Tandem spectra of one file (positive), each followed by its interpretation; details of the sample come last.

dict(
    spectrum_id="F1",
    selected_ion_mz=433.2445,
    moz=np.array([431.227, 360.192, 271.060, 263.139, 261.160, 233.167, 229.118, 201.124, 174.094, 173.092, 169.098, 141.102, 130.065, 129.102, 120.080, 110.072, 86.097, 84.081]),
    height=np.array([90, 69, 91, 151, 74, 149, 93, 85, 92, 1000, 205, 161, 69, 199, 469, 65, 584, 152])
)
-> Ion C22H33N4O5+, likely [M+H]+ of C22H32N4O5; structure open. Eluted at 2.5 min.
Peak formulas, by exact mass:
  84.081 C5H10N+
  86.097 C5H12N+
  110.072 C5H8N3+
  120.080 C8H10N+
  129.102 C6H13N2O+
  130.065 C9H8N+
  141.102 C7H13N2O+
  169.098 C8H13N2O2+
  173.092 C7H13N2O3+
  201.124 C9H17N2O3+
  229.118 C10H17N2O4+
  233.167 C14H21N2O+
  261.160 C15H21N2O2+
  263.139 C14H19N2O3+
  360.192 C19H26N3O4+ (loss of C3H7NO)

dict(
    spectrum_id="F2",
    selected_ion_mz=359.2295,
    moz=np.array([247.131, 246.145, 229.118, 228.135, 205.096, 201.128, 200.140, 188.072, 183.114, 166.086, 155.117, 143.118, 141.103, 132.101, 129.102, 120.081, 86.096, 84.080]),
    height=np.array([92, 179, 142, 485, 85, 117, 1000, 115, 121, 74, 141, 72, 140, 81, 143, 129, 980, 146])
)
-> Tentatively Leu-Asn-Ile, CCC(C)C(NC(=O)C(CC(N)=O)NC(=O)C(N)CC(C)C)C(=O)O or a related isomer (C16H30N4O5, [M+H]+). Eluted at 2.5 min.
Peak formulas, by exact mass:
  84.080 C5H10N+
  86.096 C5H12N+
  120.081 C8H10N+
  129.102 C6H13N2O+
  141.103 C7H13N2O+
  143.118 C7H15N2O+
  155.117 C8H15N2O+
  166.086 C9H12NO2+
  183.114 C9H15N2O2+
  188.072 C11H10NO2+
  200.140 C9H18N3O2+
  201.128 C14H17O+
  228.135 C10H18N3O3+
  229.118 C10H17N2O4+
  246.145 C10H20N3O4+

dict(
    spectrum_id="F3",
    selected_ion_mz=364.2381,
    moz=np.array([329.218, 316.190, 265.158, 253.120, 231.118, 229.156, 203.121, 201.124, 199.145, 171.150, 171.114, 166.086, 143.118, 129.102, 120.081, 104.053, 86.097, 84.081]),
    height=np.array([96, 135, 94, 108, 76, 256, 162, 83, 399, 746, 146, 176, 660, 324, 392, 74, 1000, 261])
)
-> By mass alone: 120.081 C8H10N+, 86.097 C5H12N+, 84.081 C5H10N+. Commonly read as 120.081 (phenylalanine immonium), 86.097 (leucine or isoleucine immonium), 84.081 (lysine or pipecolate immonium), though other structures fit. No confident formula. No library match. Eluted at 2.6 min.

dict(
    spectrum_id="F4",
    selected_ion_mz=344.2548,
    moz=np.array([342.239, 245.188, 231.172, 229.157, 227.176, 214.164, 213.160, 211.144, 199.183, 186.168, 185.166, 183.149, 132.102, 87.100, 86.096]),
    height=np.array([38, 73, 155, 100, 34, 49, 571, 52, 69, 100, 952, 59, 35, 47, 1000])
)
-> Tentatively Val-Leu-Ile, CCC(C)C(NC(=O)C(CC(C)C)NC(=O)C(N)C(C)C)C(=O)O or a related isomer (C17H33N3O4, [M+H]+). Likely class: Polypeptides. Eluted at 2.6 min.
Peak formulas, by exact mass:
  86.096 C5H12N+
  183.149 C10H19N2O+
  185.166 C10H21N2O+
  211.144 C11H19N2O2+
  213.160 C11H21N2O2+
  229.157 C14H19N3+•
  231.172 C11H23N2O3+
  245.188 C12H25N2O3+ (loss of C5H9NO)

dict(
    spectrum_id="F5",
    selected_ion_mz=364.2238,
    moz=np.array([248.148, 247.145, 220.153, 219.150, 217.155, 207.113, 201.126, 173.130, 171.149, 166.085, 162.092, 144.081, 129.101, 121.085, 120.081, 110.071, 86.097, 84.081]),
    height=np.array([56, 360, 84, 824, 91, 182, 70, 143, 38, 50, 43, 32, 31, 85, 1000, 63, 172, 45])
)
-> Tentatively Val-Phe-Val, CC(C)C(N)C(=O)NC(Cc1ccccc1)C(=O)NC(C(=O)O)C(C)C or a related isomer (C19H29N3O4, [M+H]+). Likely class: Polypeptides. Eluted at 2.6 min.
Candidates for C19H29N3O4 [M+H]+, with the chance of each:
  Phe-Val-Val, CC(C)C(NC(=O)C(NC(=O)C(N)Cc1ccccc1)C(C)C)C(=O)O 30%
  Val-Phe-Val, CC(C)C(N)C(=O)NC(Cc1ccccc1)C(=O)NC(C(=O)O)C(C)C 5%
  none of these 65%
Peak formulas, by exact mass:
  84.081 C5H10N+
  86.097 C5H12N+
  110.071 C5H8N3+
  120.081 C8H10N+
  162.092 C10H12NO+
  173.130 C8H17N2O2+
  207.113 C11H15N2O2+
  217.155 C10H21N2O3+
  219.150 C13H19N2O+
  247.145 C14H19N2O2+

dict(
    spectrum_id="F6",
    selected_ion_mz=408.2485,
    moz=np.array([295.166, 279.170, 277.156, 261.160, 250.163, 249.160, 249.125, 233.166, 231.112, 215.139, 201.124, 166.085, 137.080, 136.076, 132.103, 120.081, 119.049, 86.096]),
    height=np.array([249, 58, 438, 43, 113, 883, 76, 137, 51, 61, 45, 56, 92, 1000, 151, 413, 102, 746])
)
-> Tentatively Tyr-Leu-Ile, CCC(C)C(NC(=O)C(CC(C)C)NC(=O)C(N)Cc1ccc(O)cc1)C(=O)O or a related isomer (C21H33N3O5, [M+H]+). Eluted at 2.7 min.
Peak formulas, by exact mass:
  86.096 C5H12N+
  119.049 C8H7O+
  120.081 C8H10N+
  132.103 C6H14NO2+
  136.076 C8H10NO+
  201.124 C9H17N2O3+
  215.139 C10H19N2O3+
  231.112 C13H15N2O2+
  233.166 C14H21N2O+
  249.125 C13H17N2O3+
  249.160 C14H21N2O2+
  261.160 C15H21N2O2+
  277.156 C15H21N2O3+
  279.170 C15H23N2O3+
  295.166 C15H23N2O4+

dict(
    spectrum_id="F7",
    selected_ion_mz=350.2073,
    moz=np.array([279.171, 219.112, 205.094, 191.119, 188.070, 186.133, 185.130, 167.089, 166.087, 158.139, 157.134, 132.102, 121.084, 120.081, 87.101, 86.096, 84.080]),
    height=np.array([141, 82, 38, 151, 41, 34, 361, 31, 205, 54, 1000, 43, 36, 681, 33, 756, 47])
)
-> Tentatively Ala-Leu-Phe, CC(C)CC(NC(=O)C(C)N)C(=O)NC(Cc1ccccc1)C(=O)O or a related isomer (C18H27N3O4, [M+H]+). Likely class: Polypeptides. Eluted at 2.7 min.
Candidates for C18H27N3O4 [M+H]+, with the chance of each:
  Ala-Leu-Phe, CC(C)CC(NC(=O)C(C)N)C(=O)NC(Cc1ccccc1)C(=O)O 40%
  Ala-Ile-Phe, CCC(C)C(NC(=O)C(C)N)C(=O)NC(Cc1ccccc1)C(=O)O 4%
  Ala-Phe-Leu, CC(C)CC(NC(=O)C(Cc1ccccc1)NC(=O)C(C)N)C(=O)O 3%
  none of these 53%
Peak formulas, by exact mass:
  84.080 C5H10N+
  86.096 C5H12N+
  120.081 C8H10N+
  132.102 C6H14NO2+
  157.134 C8H17N2O+
  166.087 C9H12NO2+
  185.130 C9H17N2O2+
  188.070 C11H10NO2+
  191.119 C11H15N2O+
  219.112 C12H15N2O2+
  279.171 C15H23N2O3+ (loss of C3H5NO)

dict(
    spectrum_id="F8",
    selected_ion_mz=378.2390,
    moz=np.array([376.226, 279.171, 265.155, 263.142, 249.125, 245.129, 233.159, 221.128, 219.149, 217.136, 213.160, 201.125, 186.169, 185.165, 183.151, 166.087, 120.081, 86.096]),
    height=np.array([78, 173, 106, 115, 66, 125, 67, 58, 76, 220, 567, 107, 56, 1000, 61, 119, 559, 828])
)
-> Tentatively Val-Leu-Phe, CC(C)CC(NC(=O)C(N)C(C)C)C(=O)NC(Cc1ccccc1)C(=O)O or a related isomer (C20H31N3O4, [M+H]+). Eluted at 2.7 min.
Peak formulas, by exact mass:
  86.096 C5H12N+
  120.081 C8H10N+
  166.087 C9H12NO2+
  183.151 C10H19N2O+
  185.165 C10H21N2O+
  201.125 C9H17N2O3+
  213.160 C11H21N2O2+
  219.149 C13H19N2O+
  221.128 C12H17N2O2+
  245.129 C14H17N2O2+
  249.125 C13H17N2O3+
  263.142 C19H19O+
  265.155 C14H21N2O3+
  279.171 C15H23N2O3+ (loss of C5H9NO)

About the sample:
Species: Eggerthella lenta
Instrument: maXis
Study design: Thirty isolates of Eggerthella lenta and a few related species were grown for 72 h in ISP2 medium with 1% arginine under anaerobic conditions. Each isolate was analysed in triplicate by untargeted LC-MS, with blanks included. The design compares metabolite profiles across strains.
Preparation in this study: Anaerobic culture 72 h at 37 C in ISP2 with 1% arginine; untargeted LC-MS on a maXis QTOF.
Setting: anaerobic, 37 C
Strain: 28B
Method: maXis
Time: 72 h
Medium: ISP2 with 1% arginine
Data set: UCSF E lenta cultures of 30 isolates
